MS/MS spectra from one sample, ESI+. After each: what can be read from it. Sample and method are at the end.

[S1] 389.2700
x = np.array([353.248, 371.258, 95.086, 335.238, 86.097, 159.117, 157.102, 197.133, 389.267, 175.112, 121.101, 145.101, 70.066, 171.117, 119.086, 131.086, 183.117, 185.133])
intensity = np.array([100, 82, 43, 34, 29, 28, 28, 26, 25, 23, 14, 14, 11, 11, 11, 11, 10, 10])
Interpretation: Neutral losses: 3 H2O to 335.238. Fragments with one fitting formula: 171.117 C13H15+, 159.117 C12H15+, 157.102 C12H13+, 131.086 C10H11+, 121.101 C9H13+, 119.086 C9H11+, 95.086 C7H11+, 86.097 C5H12N+, 70.066 C4H8N+. Commonly read as 86.097 (leucine or isoleucine immonium), though other structures fit. No confident formula. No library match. tR 3.9 min.

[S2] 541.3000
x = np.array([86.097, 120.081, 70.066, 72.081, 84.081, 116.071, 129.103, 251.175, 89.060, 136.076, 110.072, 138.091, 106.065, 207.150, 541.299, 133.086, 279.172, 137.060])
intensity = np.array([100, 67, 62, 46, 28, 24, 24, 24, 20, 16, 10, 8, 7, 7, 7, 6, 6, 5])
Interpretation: Ion formula probably C29H41N4O6+. This scan alone may not settle the call. tR 3.9 min.
Peak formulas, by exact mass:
541.299 = precursor
279.172 = C15H23N2O3+
251.175 = C14H23N2O2+
207.150 = C12H19N2O+
138.091 = C8H12NO+
137.060 = C8H9O2+
136.076 = C8H10NO+
129.103 = C6H13N2O+
120.081 = C8H10N+
116.071 = C5H10NO2+
110.072 = C5H8N3+
106.065 = C7H8N+
86.097 = C5H12N+
84.081 = C5H10N+
72.081 = C4H10N+
70.066 = C4H8N+

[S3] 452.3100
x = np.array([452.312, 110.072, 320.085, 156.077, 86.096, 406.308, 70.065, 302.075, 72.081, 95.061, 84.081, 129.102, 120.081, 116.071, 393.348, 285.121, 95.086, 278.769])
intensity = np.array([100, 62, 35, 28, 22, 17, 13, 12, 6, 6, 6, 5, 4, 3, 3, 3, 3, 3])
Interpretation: Ion formula probably C24H42N3O5+. tR 4.0 min.
Peak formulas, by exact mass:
452.312 = precursor
406.308 = C23H40N3O3+
156.077 = C6H10N3O2+
129.102 = C6H13N2O+
120.081 = C8H10N+
116.071 = C5H10NO2+
110.072 = C5H8N3+
95.086 = C7H11+
95.061 = C5H7N2+
86.096 = C5H12N+
84.081 = C5H10N+
72.081 = C4H10N+
70.065 = C4H8N+
Structure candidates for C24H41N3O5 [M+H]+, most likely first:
O=C(O)CCCCCCCCCCCCCCCCC(=O)NC(Cc1cnc[nH]1)C(=O)O (in silico) (0.21)
not listed (0.79)

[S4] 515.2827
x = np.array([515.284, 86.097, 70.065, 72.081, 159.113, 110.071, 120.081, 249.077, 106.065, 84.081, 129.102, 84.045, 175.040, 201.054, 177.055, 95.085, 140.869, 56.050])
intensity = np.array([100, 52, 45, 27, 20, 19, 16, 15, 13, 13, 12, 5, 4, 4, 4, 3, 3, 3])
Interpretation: Fragments with one fitting formula: 159.113 C7H15N2O2+, 129.102 C6H13N2O+, 120.081 C8H10N+, 110.071 C5H8N3+, 106.065 C7H8N+, 95.085 C7H11+, 86.097 C5H12N+, 84.081 C5H10N+, 84.045 C4H6NO+, 72.081 C4H10N+, 70.065 C4H8N+, 56.050 C3H6N+. Commonly read as 120.081 (phenylalanine immonium), 110.071 (histidine immonium), 86.097 (leucine or isoleucine immonium), though other structures fit. Formula candidates: C22H39N6O8+ (score 0.18, explains 91%). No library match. tR 4.0 min.

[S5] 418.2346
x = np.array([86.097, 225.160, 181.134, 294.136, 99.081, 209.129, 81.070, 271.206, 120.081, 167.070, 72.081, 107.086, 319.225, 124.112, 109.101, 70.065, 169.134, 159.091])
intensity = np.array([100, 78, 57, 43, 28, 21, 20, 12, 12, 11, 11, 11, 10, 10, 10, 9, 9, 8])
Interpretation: Fragments with one fitting formula: 169.134 C9H17N2O+, 159.091 C10H11N2+, 124.112 C8H14N+, 120.081 C8H10N+, 109.101 C8H13+, 107.086 C8H11+, 99.081 C6H11O+, 86.097 C5H12N+, 81.070 C6H9+, 72.081 C4H10N+, 70.065 C4H8N+. Commonly read as 86.097 (leucine or isoleucine immonium), though other structures fit. No confident formula. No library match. tR 4.0 min.

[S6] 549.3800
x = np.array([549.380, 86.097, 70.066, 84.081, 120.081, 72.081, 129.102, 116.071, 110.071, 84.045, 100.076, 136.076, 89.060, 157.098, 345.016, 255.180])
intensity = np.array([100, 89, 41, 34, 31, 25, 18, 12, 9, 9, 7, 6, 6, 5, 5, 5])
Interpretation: Fragments with one fitting formula: 157.098 C7H13N2O2+, 136.076 C8H10NO+, 129.102 C6H13N2O+, 120.081 C8H10N+, 116.071 C5H10NO2+, 110.071 C5H8N3+, 100.076 C5H10NO+, 89.060 C4H9O2+, 86.097 C5H12N+, 84.081 C5H10N+, 84.045 C4H6NO+, 72.081 C4H10N+, 70.066 C4H8N+. Commonly read as 120.081 (phenylalanine immonium), 86.097 (leucine or isoleucine immonium), 84.081 (lysine or pipecolate immonium), though other structures fit. Formula candidates: C33H49N4O3+ (score 0.24, explains 93%). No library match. tR 4.0 min.

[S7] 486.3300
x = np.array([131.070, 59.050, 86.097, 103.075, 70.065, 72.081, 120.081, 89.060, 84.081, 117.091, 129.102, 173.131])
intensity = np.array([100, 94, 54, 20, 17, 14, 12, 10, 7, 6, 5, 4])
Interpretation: Fragments with one fitting formula: 131.070 C6H11O3+, 129.102 C6H13N2O+, 120.081 C8H10N+, 117.091 C6H13O2+, 103.075 C5H11O2+, 89.060 C4H9O2+, 86.097 C5H12N+, 84.081 C5H10N+, 72.081 C4H10N+, 70.065 C4H8N+, 59.050 C3H7O+. Commonly read as 86.097 (leucine or isoleucine immonium), 70.065 (proline immonium), though other structures fit. Formula candidates: C26H45N3NaO4+ (score 0.11, explains 89%). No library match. tR 4.0 min.

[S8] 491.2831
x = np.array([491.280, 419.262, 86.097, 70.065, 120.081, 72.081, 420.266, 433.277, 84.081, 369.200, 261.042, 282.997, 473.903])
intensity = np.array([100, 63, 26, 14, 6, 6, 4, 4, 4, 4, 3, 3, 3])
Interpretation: Fragments with one fitting formula: 120.081 C8H10N+, 86.097 C5H12N+, 84.081 C5H10N+, 72.081 C4H10N+, 70.065 C4H8N+. Commonly read as 86.097 (leucine or isoleucine immonium), 70.065 (proline immonium), though other structures fit. No confident formula. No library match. tR 4.1 min.

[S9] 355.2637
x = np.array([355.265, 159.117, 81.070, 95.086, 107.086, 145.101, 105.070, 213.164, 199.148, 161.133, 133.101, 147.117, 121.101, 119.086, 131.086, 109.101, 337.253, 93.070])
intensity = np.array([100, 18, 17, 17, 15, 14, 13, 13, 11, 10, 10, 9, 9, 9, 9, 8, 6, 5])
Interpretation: Neutral losses: H2O to 337.253. Fragments with one fitting formula: 161.133 C12H17+, 159.117 C12H15+, 147.117 C11H15+, 145.101 C11H13+, 133.101 C10H13+, 131.086 C10H11+, 121.101 C9H13+, 119.086 C9H11+, 109.101 C8H13+, 107.086 C8H11+, 105.070 C8H9+, 95.086 C7H11+, 93.070 C7H9+, 81.070 C6H9+. No confident formula. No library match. tR 4.1 min.

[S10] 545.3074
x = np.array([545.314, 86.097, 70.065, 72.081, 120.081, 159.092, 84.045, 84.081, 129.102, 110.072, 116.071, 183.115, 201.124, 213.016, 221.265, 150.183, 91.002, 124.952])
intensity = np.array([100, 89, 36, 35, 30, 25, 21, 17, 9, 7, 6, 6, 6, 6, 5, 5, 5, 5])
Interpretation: Fragments with one fitting formula: 159.092 C10H11N2+, 129.102 C6H13N2O+, 120.081 C8H10N+, 116.071 C5H10NO2+, 110.072 C5H8N3+, 86.097 C5H12N+, 84.081 C5H10N+, 84.045 C4H6NO+, 72.081 C4H10N+, 70.065 C4H8N+. Commonly read as 159.092 (tryptophan immonium), 120.081 (phenylalanine immonium), 86.097 (leucine or isoleucine immonium), though other structures fit. No confident formula. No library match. tR 4.1 min.

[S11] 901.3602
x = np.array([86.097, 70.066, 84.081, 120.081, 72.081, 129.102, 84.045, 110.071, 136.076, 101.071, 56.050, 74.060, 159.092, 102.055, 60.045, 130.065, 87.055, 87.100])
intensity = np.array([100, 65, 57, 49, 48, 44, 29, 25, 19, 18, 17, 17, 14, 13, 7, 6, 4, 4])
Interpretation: Fragments with one fitting formula: 159.092 C10H11N2+, 136.076 C8H10NO+, 130.065 C9H8N+, 129.102 C6H13N2O+, 120.081 C8H10N+, 110.071 C5H8N3+, 102.055 C4H8NO2+, 101.071 C4H9N2O+, 86.097 C5H12N+, 84.081 C5H10N+, 84.045 C4H6NO+, 74.060 C3H8NO+, 72.081 C4H10N+, 70.066 C4H8N+, 60.045 C2H6NO+, 56.050 C3H6N+. Commonly read as 136.076 (tyrosine immonium), 120.081 (phenylalanine immonium), 110.071 (histidine immonium), though other structures fit. No confident formula. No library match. tR 4.1 min.

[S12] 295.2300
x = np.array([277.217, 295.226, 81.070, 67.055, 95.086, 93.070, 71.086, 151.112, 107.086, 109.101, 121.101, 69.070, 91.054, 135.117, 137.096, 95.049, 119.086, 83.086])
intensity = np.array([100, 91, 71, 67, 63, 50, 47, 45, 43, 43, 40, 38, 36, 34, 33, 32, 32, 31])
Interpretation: Fragments with one fitting formula: 95.086 C7H11+, 95.049 C6H7O+, 93.070 C7H9+, 91.054 C7H7+, 83.086 C6H11+, 81.070 C6H9+, 71.086 C5H11+, 69.070 C5H9+, 67.055 C5H7+. Commonly read as 91.054 (benzyl or tropylium), though other structures fit. No confident formula. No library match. tR 4.1 min.

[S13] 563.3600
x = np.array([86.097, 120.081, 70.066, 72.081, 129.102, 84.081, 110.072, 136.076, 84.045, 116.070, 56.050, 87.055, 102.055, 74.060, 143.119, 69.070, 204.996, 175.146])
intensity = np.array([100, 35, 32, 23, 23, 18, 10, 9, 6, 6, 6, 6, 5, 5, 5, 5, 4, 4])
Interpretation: Fragments with one fitting formula: 136.076 C8H10NO+, 129.102 C6H13N2O+, 120.081 C8H10N+, 116.070 C5H10NO2+, 110.072 C5H8N3+, 102.055 C4H8NO2+, 87.055 C3H7N2O+, 86.097 C5H12N+, 84.081 C5H10N+, 84.045 C4H6NO+, 72.081 C4H10N+, 70.066 C4H8N+, 56.050 C3H6N+. Commonly read as 120.081 (phenylalanine immonium), 86.097 (leucine or isoleucine immonium), 84.081 (lysine or pipecolate immonium), though other structures fit. No confident formula. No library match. tR 4.1 min.

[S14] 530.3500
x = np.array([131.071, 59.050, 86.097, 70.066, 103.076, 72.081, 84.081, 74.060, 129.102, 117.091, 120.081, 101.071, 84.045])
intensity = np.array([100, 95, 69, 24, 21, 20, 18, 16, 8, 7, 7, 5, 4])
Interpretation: Fragments with one fitting formula: 131.071 C6H11O3+, 129.102 C6H13N2O+, 120.081 C8H10N+, 117.091 C6H13O2+, 103.076 C5H11O2+, 86.097 C5H12N+, 84.081 C5H10N+, 74.060 C3H8NO+, 72.081 C4H10N+, 70.066 C4H8N+, 59.050 C3H7O+. Commonly read as 86.097 (leucine or isoleucine immonium), 84.081 (lysine or pipecolate immonium), 70.066 (proline immonium), though other structures fit. Formula candidates: C28H52NO6S+ (score 0.24, explains 89%). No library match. tR 4.1 min.

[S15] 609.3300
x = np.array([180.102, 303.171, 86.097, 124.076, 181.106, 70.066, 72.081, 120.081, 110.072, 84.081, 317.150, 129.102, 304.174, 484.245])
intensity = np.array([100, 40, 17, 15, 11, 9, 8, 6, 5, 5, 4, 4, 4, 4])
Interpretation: Ion formula probably C33H45N4O7+. tR 4.1 min.
Peak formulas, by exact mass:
484.245 = C26H34N3O6+
317.150 = C17H21N2O4+
303.171 = C17H23N2O3+
180.102 = C10H14NO2+
129.102 = C6H13N2O+
124.076 = C7H10NO+
120.081 = C8H10N+
110.072 = C5H8N3+
86.097 = C5H12N+
84.081 = C5H10N+
72.081 = C4H10N+
70.066 = C4H8N+

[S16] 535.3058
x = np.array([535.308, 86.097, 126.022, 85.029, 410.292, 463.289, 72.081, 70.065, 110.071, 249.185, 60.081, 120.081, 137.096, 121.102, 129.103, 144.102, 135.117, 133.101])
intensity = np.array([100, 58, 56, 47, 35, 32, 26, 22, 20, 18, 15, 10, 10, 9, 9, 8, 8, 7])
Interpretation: Fragments with one fitting formula: 144.102 C7H14NO2+, 137.096 C9H13O+, 135.117 C10H15+, 133.101 C10H13+, 129.103 C6H13N2O+, 121.102 C9H13+, 120.081 C8H10N+, 110.071 C5H8N3+, 86.097 C5H12N+, 85.029 C4H5O2+, 72.081 C4H10N+, 70.065 C4H8N+, 60.081 C3H10N+. Commonly read as 120.081 (phenylalanine immonium), 110.071 (histidine immonium), 86.097 (leucine or isoleucine immonium), though other structures fit. No confident formula. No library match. tR 4.1 min.

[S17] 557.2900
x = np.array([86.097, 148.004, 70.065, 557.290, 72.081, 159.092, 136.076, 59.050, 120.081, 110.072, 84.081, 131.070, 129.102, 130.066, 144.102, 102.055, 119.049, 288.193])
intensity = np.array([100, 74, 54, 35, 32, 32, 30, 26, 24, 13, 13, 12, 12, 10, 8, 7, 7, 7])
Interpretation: Fragments with one fitting formula: 159.092 C10H11N2+, 144.102 C7H14NO2+, 136.076 C8H10NO+, 131.070 C6H11O3+, 129.102 C6H13N2O+, 120.081 C8H10N+, 102.055 C4H8NO2+, 86.097 C5H12N+, 84.081 C5H10N+, 72.081 C4H10N+, 70.065 C4H8N+, 59.050 C3H7O+. Commonly read as 159.092 (tryptophan immonium), 136.076 (tyrosine immonium), 120.081 (phenylalanine immonium), though other structures fit. No confident formula. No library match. tR 4.1 min.

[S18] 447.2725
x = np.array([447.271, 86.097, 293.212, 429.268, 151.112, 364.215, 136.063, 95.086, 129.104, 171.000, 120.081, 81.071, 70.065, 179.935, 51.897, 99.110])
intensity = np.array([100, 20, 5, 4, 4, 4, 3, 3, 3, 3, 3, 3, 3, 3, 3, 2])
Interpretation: Fragments with one fitting formula: 151.112 C10H15O+, 120.081 C8H10N+, 95.086 C7H11+, 86.097 C5H12N+, 81.071 C6H9+, 70.065 C4H8N+. Commonly read as 86.097 (leucine or isoleucine immonium), though other structures fit. No confident formula. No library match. tR 4.2 min.

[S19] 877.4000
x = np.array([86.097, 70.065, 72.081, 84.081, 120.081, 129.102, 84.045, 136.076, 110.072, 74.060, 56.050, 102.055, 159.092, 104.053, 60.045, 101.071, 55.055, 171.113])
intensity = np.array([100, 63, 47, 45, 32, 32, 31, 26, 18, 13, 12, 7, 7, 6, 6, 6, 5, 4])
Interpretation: Fragments with one fitting formula: 159.092 C10H11N2+, 136.076 C8H10NO+, 129.102 C6H13N2O+, 120.081 C8H10N+, 110.072 C5H8N3+, 102.055 C4H8NO2+, 101.071 C4H9N2O+, 86.097 C5H12N+, 84.081 C5H10N+, 84.045 C4H6NO+, 74.060 C3H8NO+, 72.081 C4H10N+, 70.065 C4H8N+, 60.045 C2H6NO+, 56.050 C3H6N+. Commonly read as 136.076 (tyrosine immonium), 120.081 (phenylalanine immonium), 110.072 (histidine immonium), though other structures fit. No confident formula. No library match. tR 4.2 min.

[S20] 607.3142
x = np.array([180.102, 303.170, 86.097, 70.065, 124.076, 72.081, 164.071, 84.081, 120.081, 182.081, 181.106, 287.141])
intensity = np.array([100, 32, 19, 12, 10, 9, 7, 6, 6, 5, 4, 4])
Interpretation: C33H43N4O7+; most likely C33H42N4O7 as [M+H]+. No structure assigned. This scan alone may not settle the call. tR 4.2 min.
Peak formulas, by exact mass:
303.170 = C17H23N2O3+
182.081 = C9H12NO3+
180.102 = C10H14NO2+
164.071 = C9H10NO2+
124.076 = C7H10NO+
120.081 = C8H10N+
86.097 = C5H12N+
84.081 = C5H10N+
72.081 = C4H10N+
70.065 = C4H8N+

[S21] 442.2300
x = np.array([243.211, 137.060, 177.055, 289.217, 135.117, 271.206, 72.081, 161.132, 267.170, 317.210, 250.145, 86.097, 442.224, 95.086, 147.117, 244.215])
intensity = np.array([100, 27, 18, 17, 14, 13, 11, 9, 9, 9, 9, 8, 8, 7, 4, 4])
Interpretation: Fragments with one fitting formula: 161.132 C12H17+, 135.117 C10H15+, 95.086 C7H11+, 86.097 C5H12N+, 72.081 C4H10N+. No confident formula. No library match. tR 4.2 min.

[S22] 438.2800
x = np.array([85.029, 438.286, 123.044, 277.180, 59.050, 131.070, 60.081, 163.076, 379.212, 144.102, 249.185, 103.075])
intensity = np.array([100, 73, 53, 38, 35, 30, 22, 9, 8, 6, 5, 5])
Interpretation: Fragments with one fitting formula: 144.102 C7H14NO2+, 131.070 C6H11O3+, 123.044 C7H7O2+, 85.029 C4H5O2+, 60.081 C3H10N+, 59.050 C3H7O+. Commonly read as 85.029 (the acylcarnitine marker), though other structures fit. No confident formula. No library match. tR 4.2 min.

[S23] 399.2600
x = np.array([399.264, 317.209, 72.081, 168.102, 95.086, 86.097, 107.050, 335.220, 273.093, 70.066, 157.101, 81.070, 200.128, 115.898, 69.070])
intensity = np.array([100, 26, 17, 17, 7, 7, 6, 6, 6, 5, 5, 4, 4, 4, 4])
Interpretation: Ion formula probably C22H36N2NaO3+. This scan alone may not settle the call. tR 4.2 min.
Peak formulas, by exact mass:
399.264 = precursor
317.209 = C18H30NaO3+
200.128 = C10H18NO3+
168.102 = C9H14NO2+
157.101 = C12H13+
107.050 = C7H7O+
95.086 = C7H11+
86.097 = C5H12N+
81.070 = C6H9+
72.081 = C4H10N+
70.066 = C4H8N+
69.070 = C5H9+
Structure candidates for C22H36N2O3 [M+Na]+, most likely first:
COc1ccccc1C1(CC(=O)NCCCN(C)C)CCOC(C(C)C)C1 (0.33)
not listed (0.67)

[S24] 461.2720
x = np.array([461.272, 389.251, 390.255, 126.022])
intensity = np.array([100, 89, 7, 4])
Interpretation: C21H42NaO9+; most likely C21H42O9 as [M+Na]+. No structure assigned. This scan alone may not settle the call. tR 4.3 min.
Peak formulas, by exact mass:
461.272 = precursor
389.251 = C18H38NaO7+
Structure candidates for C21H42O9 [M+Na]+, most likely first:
CCCCCCOCCOCCOCCOCCOCCOCCOCCC(=O)O (0.35)
CC(O)COC(C)COC(C)COC(C)COC(C)COC(C)COCCC(=O)O (0.15)
not listed (0.50)

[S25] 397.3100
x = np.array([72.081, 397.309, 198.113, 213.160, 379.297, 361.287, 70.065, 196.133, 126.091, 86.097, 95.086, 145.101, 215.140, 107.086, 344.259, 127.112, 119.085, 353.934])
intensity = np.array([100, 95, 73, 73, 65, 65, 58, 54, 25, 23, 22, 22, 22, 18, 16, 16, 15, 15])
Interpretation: Fragments with one fitting formula: 145.101 C11H13+, 127.112 C8H15O+, 126.091 C7H12NO+, 119.085 C9H11+, 107.086 C8H11+, 95.086 C7H11+, 86.097 C5H12N+, 72.081 C4H10N+, 70.065 C4H8N+. Commonly read as 86.097 (leucine or isoleucine immonium), 70.065 (proline immonium), though other structures fit. No confident formula. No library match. tR 4.3 min.

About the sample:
Sample origin: Mus musculus
Acquired on: Q Exactive
Method: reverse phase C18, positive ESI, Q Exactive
Extract: methanol-water (1:1)
Material: colon
Title: ABX 3D Mouse Plates 1-16
